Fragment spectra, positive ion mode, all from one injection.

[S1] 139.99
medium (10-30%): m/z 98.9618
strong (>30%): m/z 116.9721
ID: Likely inorganic or metal-containing ion. (p = 0.80). Retention 496 s.

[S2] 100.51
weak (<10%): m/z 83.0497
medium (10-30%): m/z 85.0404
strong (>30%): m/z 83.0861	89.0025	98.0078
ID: No confident match or formula. Retention 503 s.

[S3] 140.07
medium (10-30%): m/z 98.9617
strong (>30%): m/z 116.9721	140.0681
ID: Likely inorganic or metal-containing ion. (p = 0.80). Retention 491 s.

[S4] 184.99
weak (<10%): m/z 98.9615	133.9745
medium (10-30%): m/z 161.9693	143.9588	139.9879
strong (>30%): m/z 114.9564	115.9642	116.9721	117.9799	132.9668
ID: Likely inorganic or metal-containing ion. (p = 0.80). Retention 507 s.

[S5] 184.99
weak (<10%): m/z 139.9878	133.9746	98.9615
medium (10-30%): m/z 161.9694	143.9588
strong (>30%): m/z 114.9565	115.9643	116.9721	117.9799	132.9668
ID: Likely inorganic or metal-containing ion. (p = 0.80). Retention 493 s.

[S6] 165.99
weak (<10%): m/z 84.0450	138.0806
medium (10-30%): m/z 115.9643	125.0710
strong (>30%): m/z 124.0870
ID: No annotation. Retention 501 s.

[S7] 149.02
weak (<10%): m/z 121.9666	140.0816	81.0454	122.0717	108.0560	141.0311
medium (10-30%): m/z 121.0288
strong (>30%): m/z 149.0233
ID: Unknown. Retention 501 s.

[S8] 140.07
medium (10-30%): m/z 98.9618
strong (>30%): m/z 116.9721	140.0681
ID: Likely inorganic or metal-containing ion. A better scan would help confirm this. (p = 0.78). Retention 498 s.

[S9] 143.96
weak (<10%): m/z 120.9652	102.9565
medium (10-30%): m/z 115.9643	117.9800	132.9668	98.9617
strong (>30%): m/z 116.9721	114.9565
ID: Likely inorganic or metal-containing ion. (p = 0.80). Retention 492 s.

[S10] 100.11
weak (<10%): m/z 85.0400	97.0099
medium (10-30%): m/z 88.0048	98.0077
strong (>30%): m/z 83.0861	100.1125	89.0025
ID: Unknown. Retention 504 s.

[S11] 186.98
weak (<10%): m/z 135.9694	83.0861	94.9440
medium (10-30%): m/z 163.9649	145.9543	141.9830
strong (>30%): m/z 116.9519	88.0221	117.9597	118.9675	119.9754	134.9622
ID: Likely inorganic or metal-containing ion. (p = 0.80). Retention 494 s.

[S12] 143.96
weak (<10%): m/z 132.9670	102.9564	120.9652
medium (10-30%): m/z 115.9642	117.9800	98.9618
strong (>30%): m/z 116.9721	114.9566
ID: Likely inorganic or metal-containing ion. (p = 0.80). Retention 505 s.

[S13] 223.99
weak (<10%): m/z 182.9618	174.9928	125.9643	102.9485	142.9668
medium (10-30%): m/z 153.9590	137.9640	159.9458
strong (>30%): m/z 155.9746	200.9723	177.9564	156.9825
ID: Likely inorganic or metal-containing ion. (p = 0.80). Retention 496 s.

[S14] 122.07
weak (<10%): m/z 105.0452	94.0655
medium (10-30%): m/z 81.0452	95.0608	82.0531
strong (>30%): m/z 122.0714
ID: Fragments with one fitting formula: 105.0452 C6H5N2+, 95.0608 C5H7N2+, 94.0655 C6H8N+, 81.0452 C4H5N2+. Retention 507 s.

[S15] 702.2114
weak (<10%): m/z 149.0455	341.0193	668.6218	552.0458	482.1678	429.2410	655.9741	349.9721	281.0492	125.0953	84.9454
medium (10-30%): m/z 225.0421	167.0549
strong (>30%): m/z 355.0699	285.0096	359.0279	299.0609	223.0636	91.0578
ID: Likely siloxane background ion. (p = 0.95). Retention 504 s.

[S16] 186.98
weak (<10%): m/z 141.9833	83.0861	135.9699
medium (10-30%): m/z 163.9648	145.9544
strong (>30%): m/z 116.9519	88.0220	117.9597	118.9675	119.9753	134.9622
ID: Likely inorganic or metal-containing ion. (p = 0.80). Retention 500 s.

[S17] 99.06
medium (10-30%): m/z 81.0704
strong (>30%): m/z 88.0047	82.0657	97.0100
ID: No confident match or formula. Retention 503 s.

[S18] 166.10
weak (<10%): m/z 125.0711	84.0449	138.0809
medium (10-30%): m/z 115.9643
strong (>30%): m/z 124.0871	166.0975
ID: No annotation. Retention 491 s.

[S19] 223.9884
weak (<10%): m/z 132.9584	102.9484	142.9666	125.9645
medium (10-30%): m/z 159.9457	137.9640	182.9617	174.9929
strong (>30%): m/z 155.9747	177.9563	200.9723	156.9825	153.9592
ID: Likely inorganic or metal-containing ion. (p = 0.80). Retention 501 s.

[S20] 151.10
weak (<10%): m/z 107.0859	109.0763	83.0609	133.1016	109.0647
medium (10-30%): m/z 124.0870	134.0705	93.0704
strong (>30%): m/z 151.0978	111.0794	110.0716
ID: Fragments with one fitting formula: 110.0716 C5H8N3+, 109.0763 C6H9N2+, 107.0859 C8H11+, 93.0704 C7H9+, 83.0609 C4H7N2+. Retention 507 s.

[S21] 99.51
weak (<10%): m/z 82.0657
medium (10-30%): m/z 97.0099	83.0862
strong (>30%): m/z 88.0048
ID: Unassigned. Retention 503 s.

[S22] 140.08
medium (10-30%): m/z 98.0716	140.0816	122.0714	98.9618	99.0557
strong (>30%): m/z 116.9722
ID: Fragments with one fitting formula: 122.0714 C6H8N3+, 98.0716 C4H8N3+. Retention 504 s.

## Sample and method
Source: Streptomyces albus
Instrument: Q Exactive
Preparation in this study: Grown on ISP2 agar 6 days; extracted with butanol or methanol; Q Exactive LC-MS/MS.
Study design: Streptomyces albus J1074 was grown on ISP2 agar for 6 days and extracted with butanol and methanol. An uninoculated ISP2 agar extract serves as the medium blank for metabolite profiling.
Run details: medium: ISP2 agar; strain: J1074; time: 6 days
Title: Streptomyces albus J1074
